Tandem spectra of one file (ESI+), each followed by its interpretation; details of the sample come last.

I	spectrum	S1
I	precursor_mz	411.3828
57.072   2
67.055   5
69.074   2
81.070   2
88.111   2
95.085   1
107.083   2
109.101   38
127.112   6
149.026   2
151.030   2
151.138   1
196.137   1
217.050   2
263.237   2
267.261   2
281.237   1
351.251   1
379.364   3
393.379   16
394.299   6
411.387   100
By mass alone: 109.101 C8H13+, 81.070 C6H9+. No confident formula. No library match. Elutes at 275 s.

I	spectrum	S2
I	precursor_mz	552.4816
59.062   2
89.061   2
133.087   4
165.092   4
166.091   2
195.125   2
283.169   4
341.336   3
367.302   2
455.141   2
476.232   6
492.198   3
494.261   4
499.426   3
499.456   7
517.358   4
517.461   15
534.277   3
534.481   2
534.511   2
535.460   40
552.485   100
Ion formula probably C30H66NO7+. Elutes at 265 s.

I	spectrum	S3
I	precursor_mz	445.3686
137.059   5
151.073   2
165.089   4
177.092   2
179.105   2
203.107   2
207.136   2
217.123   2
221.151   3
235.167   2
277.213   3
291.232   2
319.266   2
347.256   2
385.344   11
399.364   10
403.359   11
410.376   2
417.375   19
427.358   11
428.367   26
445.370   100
Precursor loses H2O to 427.358, C2H4O2 to 385.344. No confident formula. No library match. Elutes at 295 s.

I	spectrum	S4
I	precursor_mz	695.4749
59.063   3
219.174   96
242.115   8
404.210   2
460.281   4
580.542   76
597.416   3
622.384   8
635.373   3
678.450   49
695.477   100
Ion formula probably C40H63N4O6+. Elutes at 243 s.
Assigned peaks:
  219.174: C15H23O+
  622.384: C36H52N3O6+ loss of C4H11N
  678.450: C40H60N3O6+ loss of NH3
  695.477: C40H63N4O6+ precursor

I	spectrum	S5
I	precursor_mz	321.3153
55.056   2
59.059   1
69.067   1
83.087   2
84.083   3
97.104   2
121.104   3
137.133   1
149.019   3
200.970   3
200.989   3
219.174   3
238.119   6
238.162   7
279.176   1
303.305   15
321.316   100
Composition C22H41O+; not identified further. Elutes at 270 s.

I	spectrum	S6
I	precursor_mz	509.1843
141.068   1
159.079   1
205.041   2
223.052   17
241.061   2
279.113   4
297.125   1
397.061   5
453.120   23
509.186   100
Likely metal adduct ion. Elutes at 280 s.

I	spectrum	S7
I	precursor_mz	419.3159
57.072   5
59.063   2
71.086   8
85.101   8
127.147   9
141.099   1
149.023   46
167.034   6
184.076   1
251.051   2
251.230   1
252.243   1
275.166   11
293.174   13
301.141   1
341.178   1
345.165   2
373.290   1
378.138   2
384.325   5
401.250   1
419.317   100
C26H43O4+; most likely C26H42O4 as [M+H]+. No structure assigned. This scan alone may not settle the call. Elutes at 260 s.
Assigned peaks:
  71.086: C5H11+
  85.101: C6H13+
  149.023: C8H5O3+
  167.034: C8H7O4+
  293.174: C17H25O4+
  419.317: C26H43O4+ precursor

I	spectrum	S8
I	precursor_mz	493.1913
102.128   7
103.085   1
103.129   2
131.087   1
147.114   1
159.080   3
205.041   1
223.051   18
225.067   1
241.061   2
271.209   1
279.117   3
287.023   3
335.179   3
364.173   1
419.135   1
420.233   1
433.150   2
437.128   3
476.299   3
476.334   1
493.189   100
Precursor loses C4H8 to 437.128. By mass alone: 102.128 C6H16N+. No confident formula. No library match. Elutes at 275 s.

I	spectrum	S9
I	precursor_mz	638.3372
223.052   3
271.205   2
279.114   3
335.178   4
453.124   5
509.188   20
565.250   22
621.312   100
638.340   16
Ion formula probably C33H54NO7P2+. Elutes at 291 s.
Assigned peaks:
  453.124: C21H27O7P2+
  565.250: C29H43O7P2+ loss of C4H11N
  621.312: C33H51O7P2+ loss of NH3
  638.340: C33H54NO7P2+ precursor
Structure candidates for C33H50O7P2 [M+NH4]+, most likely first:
  CC(C)(C)c1ccc(OP2OCC3(CO2)COP(=O)(Oc2ccc(C(C)(C)C)cc2C(C)(C)C)OC3)c(C(C)(C)C)c1 (0.39)
  none of these (0.61)

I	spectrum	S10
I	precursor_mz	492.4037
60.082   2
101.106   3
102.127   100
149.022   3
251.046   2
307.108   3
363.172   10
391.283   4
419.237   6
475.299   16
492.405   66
By mass alone: 102.127 C6H16N+. Tentative formulas, best first: C30H54NO4+ (48% of fragment height). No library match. Elutes at 245 s.

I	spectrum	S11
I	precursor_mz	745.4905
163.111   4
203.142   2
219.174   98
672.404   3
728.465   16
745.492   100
[M+NH4]+ of C44H61N3O6; best candidate, uncertain: CC(C)(C)c1cc(Cn2c(=O)n(Cc3cc(C(C)(C)C)c(O)c(C(C)(C)C)c3)c(=O)n(Cc3cc(C(C)(C)C)c(O)c(C(C)(C)C)c3)c2=O)ccc1O. Class: Benzene and substituted derivatives. Elutes at 253 s.
Assigned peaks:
  163.111: C11H15O+
  219.174: C15H23O+
  728.465: C44H62N3O6+ loss of NH3
  745.492: C44H65N4O6+ precursor
Structure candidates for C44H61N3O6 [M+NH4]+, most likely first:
  CC(C)(C)c1cc(Cn2c(=O)n(Cc3cc(C(C)(C)C)c(O)c(C(C)(C)C)c3)c(=O)n(Cc3cc(C(C)(C)C)c(O)c(C(C)(C)C)c3)c2=O)ccc1O (0.67)
  none of these (0.33)

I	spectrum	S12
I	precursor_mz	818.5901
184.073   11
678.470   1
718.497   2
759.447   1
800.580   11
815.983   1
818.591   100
C44H85NO10P+; most likely C44H84NO10P as [M+H]+. No structure assigned. Class: Glycerophospholipids. Elutes at 259 s.
Assigned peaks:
  184.073: C5H15NO4P+
  678.470: C35H69NO9P+
  718.497: C38H73NO9P+
  800.580: C44H83NO9P+ loss of H2O
  818.591: C44H85NO10P+ precursor

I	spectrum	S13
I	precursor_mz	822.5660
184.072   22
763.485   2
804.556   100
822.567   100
Likely the lipid PC 38:6;O (C46H80NO9P, [M+H]+). Elutes at 262 s.
Assigned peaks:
  184.072: C5H15NO4P+
  804.556: C46H79NO8P+ loss of H2O
  822.567: C46H81NO9P+ precursor

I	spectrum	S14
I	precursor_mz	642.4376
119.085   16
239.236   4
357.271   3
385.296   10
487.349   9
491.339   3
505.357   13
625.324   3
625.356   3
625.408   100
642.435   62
Precursor loses NH3 to 625.408. Tentative formulas, best first: C38H60NO7+ (81% of fragment height). Top candidate: [M+NH4]+ of C38H56O7. Under C38H60NO7+: assigned ions: 625.408 C38H57O7+, 385.296 C22H41O5+, 119.085 C9H11+. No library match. Elutes at 276 s.

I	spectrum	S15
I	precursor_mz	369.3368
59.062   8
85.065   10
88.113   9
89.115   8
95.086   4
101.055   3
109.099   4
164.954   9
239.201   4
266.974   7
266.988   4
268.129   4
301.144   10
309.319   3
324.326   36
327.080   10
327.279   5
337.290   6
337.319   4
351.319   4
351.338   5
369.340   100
By mass alone: 95.086 C7H11+, 88.113 C5H14N+. No confident formula. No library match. Elutes at 240 s.

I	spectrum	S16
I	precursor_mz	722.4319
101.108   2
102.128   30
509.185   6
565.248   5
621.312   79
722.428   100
By mass alone: 102.128 C6H16N+. Tentative formulas, best first: C35H64NO14+ (94% of fragment height). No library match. Elutes at 279 s.

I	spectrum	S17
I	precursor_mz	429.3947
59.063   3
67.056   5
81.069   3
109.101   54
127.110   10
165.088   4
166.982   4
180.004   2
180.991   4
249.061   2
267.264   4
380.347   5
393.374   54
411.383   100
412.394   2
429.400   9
Precursor loses H2O to 411.383. Tentative formulas, best first: C26H53O4+ (45% of fragment height). Top candidate: [M+H]+ of C26H52O4. Under C26H53O4+: main product ions: 411.383 C26H51O3+, 393.374 C26H49O2+, 109.101 C8H13+. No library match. Elutes at 275 s.

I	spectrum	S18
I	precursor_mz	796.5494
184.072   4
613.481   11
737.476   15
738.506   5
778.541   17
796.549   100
Ion formula probably C44H79NO9P+. Elutes at 256 s.
Assigned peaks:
  184.072: C9H12O4+•
  737.476: C41H70O9P+ loss of C3H9N
  738.506: C41H73NO8P+ loss of C3H6O
  778.541: C44H77NO8P+ loss of H2O
  796.549: C44H79NO9P+ precursor

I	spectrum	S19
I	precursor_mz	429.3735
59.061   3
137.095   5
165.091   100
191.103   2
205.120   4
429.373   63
Ion formula probably C29H49O2+. The call may need more than this one scan. Elutes at 297 s.
Assigned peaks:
  137.095: C9H13O+
  165.091: C10H13O2+
  429.373: C29H49O2+ precursor
Structure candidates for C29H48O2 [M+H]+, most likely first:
  CCC(CCC(C)C1CCC2C3C(=O)C=C4CC(O)CCC4(C)C3CCC12C)C(C)C (0.19)
  Stigmastane-3,6-dione, CCC(CCC(C)C1CCC2C3CC(=O)C4CC(=O)CCC4(C)C3CCC12C)C(C)C (0.03)
  CCC(CCC(C)C1CCC2C3C(C=O)=C4CC(O)CCC4(C)C3CCC12C)C(C)C (0.03)
  none of these (0.75)

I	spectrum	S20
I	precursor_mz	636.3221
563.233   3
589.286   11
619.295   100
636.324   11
Precursor loses NH3 to 619.295. Tentative formulas, best first: C40H47NO4P+ (100% of fragment height); C36H44F2N3O5+ (100% of fragment height). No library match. Elutes at 255 s.

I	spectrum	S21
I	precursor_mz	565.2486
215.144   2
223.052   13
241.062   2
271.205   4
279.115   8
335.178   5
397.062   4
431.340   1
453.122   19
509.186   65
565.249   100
Ion formula probably C29H43O7P2+. Elutes at 280 s.
Assigned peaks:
  223.052: C11H12O3P+
  271.205: C19H27O+
  397.062: C17H19O7P2+
  453.122: C21H27O7P2+
  509.186: C25H35O7P2+ loss of C4H8
  565.249: C29H43O7P2+ precursor

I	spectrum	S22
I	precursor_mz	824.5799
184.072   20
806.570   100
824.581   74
Ion formula probably C46H83NO9P+. Elutes at 281 s.
Assigned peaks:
  184.072: C5H15NO4P+
  806.570: C46H81NO8P+ loss of H2O
  824.581: C46H83NO9P+ precursor

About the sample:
Run type: pooled QC
Method: QTOF positive mode
Dataset: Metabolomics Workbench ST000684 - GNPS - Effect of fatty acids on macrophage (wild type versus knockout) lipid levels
Tags: Metabolomics Workbench, ST000684, MS analysis
Accession: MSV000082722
